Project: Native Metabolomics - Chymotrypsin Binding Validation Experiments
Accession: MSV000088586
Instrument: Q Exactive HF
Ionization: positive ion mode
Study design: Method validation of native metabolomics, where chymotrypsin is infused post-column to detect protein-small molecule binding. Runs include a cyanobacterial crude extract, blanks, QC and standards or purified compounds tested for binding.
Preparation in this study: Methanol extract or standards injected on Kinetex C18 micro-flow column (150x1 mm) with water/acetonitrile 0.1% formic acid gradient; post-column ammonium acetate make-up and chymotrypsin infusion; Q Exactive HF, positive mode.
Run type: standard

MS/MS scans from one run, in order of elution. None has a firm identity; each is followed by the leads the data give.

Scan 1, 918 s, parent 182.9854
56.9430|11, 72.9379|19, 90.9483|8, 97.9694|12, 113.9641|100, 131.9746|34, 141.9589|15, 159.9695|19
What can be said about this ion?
Reads as inorganic or metal-containing ion. Confidence 0.80.

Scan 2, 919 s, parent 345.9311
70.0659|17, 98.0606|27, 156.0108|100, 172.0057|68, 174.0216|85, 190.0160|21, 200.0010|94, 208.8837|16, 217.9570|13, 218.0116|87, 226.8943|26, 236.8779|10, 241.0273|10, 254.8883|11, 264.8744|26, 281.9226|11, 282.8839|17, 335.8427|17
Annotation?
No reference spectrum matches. No formula scored well. By mass alone: 98.0606 C5H8NO+, 70.0659 C4H8N+.

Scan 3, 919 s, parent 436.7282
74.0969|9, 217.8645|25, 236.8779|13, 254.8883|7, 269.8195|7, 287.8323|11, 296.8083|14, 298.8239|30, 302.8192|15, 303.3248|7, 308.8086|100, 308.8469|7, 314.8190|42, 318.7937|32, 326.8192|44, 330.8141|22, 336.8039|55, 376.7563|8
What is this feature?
Reads as inorganic or metal-containing ion. Confidence 0.80.

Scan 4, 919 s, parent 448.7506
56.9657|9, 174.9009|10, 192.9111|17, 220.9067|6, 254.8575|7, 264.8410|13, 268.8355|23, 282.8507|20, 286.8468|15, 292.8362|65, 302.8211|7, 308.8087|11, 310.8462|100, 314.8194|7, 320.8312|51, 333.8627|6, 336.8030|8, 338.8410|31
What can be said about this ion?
Reads as inorganic or metal-containing ion. Confidence 0.80.

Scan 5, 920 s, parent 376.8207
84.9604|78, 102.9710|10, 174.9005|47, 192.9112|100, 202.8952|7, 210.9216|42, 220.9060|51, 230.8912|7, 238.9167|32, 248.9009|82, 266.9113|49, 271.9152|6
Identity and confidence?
Reads as inorganic or metal-containing ion. Confidence 0.80.

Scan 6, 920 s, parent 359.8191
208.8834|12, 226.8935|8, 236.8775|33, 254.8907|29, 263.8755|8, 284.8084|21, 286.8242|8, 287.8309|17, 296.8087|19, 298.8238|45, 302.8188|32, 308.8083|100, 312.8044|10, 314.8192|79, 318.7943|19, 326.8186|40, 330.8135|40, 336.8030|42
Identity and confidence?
Reads as inorganic or metal-containing ion. Confidence 0.80.

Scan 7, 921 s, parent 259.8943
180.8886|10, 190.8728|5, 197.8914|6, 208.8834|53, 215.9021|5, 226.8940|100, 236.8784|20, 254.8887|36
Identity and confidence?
Reads as inorganic or metal-containing ion. Confidence 0.80.

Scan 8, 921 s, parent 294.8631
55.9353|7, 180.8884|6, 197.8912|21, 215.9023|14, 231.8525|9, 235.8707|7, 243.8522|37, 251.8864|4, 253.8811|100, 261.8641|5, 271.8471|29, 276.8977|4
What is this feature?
Reads as inorganic or metal-containing ion. Confidence 0.80.

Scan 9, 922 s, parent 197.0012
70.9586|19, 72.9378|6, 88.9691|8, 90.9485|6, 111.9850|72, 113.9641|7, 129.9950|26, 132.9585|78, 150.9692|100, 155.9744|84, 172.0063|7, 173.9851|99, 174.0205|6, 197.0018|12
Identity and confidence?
Reads as inorganic or metal-containing ion. Confidence 0.80.

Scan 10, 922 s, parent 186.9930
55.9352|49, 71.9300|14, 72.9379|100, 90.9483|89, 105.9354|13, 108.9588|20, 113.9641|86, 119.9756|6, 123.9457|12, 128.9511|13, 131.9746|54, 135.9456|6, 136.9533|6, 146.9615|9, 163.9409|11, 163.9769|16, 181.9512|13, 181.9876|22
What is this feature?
Reads as inorganic or metal-containing ion. Confidence 0.80.

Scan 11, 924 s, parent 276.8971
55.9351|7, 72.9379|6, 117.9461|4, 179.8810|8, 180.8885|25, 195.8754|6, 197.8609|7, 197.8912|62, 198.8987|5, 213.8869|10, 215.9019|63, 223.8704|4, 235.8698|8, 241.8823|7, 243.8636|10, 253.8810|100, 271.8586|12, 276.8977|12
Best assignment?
Reads as inorganic or metal-containing ion. Confidence 0.80.

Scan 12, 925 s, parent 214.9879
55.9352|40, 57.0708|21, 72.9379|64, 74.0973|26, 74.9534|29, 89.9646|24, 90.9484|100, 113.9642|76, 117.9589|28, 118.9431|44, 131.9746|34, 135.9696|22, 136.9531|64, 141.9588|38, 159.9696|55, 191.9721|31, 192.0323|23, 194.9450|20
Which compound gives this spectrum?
Reads as inorganic or metal-containing ion. Confidence 0.80.

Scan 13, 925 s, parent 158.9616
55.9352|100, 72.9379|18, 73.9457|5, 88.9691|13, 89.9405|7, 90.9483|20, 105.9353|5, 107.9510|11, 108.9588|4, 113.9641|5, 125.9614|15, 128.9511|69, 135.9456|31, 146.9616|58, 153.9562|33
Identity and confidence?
Reads as inorganic or metal-containing ion. Confidence 0.80.

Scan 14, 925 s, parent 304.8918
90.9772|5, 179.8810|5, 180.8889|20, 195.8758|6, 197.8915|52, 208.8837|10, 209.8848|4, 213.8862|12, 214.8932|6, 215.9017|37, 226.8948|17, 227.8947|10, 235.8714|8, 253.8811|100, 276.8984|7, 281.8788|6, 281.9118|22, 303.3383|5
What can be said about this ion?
Reads as inorganic or metal-containing ion. Confidence 0.80.

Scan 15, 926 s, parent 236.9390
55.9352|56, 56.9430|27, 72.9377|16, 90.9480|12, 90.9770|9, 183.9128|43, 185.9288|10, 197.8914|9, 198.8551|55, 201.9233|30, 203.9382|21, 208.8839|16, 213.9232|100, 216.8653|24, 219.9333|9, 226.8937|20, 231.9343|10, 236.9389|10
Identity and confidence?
Reads as inorganic or metal-containing ion. Confidence 0.65.

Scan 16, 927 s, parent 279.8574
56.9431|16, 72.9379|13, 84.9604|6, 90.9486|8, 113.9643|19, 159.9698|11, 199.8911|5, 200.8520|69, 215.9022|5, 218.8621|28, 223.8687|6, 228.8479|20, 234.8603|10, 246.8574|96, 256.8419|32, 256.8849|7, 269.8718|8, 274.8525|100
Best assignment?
Reads as inorganic or metal-containing ion. Confidence 0.80.

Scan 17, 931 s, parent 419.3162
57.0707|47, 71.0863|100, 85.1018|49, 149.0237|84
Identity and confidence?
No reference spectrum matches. Ranked ion formulas (unconfirmed): C26H43O4+, score 0.86. If right, neutral C26H42O4, [M+H]+. Assuming C26H43O4+: fragments: 149.0237 C8H5O3+, 85.1018 C6H13+, 71.0863 C5H11+, 57.0707 C4H9+.

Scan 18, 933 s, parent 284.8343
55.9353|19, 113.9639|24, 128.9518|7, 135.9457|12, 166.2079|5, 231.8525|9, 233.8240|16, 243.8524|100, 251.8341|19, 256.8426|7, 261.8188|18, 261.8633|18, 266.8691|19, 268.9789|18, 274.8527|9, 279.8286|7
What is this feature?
Reads as inorganic or metal-containing ion. Confidence 0.80.

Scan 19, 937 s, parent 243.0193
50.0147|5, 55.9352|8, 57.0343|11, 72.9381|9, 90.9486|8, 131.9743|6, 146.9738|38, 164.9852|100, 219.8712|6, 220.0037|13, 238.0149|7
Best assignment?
Reads as inorganic or metal-containing ion. Confidence 0.80.

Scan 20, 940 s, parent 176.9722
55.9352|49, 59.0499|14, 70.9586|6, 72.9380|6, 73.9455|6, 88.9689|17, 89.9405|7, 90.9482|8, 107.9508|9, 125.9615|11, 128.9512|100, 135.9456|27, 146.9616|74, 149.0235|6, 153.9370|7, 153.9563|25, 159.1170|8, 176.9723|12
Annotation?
Reads as inorganic or metal-containing ion. Confidence 0.80.

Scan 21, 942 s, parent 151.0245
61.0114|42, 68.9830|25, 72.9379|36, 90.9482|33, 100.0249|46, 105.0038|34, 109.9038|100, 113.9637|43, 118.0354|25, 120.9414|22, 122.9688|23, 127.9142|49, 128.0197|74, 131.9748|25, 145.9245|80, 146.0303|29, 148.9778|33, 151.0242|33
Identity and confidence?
Reads as inorganic or metal-containing ion. This scan alone may not settle the call. Confidence 0.78.

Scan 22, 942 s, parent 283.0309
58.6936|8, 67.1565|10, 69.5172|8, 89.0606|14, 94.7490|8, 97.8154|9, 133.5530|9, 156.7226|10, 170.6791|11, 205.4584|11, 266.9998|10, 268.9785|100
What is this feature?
Reads as inorganic or metal-containing ion. This scan alone may not settle the call. Confidence 0.78.

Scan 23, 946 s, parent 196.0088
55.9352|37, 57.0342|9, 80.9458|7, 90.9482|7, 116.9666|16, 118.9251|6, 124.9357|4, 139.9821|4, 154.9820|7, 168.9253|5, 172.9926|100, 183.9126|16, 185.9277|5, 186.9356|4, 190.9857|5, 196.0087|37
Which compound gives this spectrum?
Reads as inorganic or metal-containing ion. Confidence 0.80.

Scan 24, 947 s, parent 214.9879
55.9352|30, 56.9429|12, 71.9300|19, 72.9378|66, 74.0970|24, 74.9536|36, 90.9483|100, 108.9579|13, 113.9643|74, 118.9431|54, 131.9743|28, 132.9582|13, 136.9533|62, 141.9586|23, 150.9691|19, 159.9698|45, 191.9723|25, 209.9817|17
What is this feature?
Reads as inorganic or metal-containing ion. Confidence 0.80.

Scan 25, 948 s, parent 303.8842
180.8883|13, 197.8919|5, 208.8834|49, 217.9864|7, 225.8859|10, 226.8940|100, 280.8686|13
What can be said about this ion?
Reads as inorganic or metal-containing ion. Confidence 0.80.
